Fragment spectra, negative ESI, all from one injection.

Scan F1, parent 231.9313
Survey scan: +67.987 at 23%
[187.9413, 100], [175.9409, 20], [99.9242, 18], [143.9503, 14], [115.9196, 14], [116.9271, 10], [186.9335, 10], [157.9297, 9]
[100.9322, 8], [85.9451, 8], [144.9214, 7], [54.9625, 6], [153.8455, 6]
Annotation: Likely inorganic or metal-containing ion. RT = 20.4 min Energy setting: 21.5.

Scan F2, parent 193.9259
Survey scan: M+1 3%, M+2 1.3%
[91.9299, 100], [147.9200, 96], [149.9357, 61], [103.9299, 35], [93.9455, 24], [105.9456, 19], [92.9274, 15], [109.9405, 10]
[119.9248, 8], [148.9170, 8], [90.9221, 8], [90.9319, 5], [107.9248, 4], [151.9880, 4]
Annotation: Likely inorganic or metal-containing ion. RT = 20.5 min Energy setting: 21.5.

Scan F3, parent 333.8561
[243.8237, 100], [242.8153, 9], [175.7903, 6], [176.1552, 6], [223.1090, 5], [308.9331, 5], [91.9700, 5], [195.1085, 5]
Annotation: Likely inorganic or metal-containing ion. RT = 20.4 min Energy setting: 21.5.

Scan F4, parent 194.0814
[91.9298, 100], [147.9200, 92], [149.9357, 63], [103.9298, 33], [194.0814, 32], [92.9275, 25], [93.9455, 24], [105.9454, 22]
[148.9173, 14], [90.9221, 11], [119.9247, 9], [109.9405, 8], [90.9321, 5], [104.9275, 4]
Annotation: Likely inorganic or metal-containing ion. The spectrum may be mixed. RT = 20.5 min Energy setting: 21.5.

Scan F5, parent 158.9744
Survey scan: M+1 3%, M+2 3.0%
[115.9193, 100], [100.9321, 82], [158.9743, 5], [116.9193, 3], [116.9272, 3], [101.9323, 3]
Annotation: Likely inorganic or metal-containing ion. RT = 20.4 min Energy setting: 21.5.

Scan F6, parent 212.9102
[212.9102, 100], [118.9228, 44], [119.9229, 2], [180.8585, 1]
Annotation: Likely inorganic or metal-containing ion. RT = 20.4 min Energy setting: 21.5.

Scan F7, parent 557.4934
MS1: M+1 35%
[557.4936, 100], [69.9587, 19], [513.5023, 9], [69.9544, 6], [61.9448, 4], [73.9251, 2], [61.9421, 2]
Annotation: Ion formula probably C37H65O3-. This scan alone may not settle the call. RT = 20.4 min Energy setting: 21.5.

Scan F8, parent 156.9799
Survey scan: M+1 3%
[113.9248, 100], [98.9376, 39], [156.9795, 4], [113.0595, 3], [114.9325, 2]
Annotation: Likely inorganic or metal-containing ion. RT = 20.4 min Energy setting: 21.5.

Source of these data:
Sample origin: Solanum lycopersicum
Instrument: Thermo Q Exactive Plus Orbitrap
Extract: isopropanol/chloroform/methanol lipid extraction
Material: roots
Method: C30 reversed phase, negative mode
Treatment: control (no waterlogging)
Strain: Moneymaker
Sample: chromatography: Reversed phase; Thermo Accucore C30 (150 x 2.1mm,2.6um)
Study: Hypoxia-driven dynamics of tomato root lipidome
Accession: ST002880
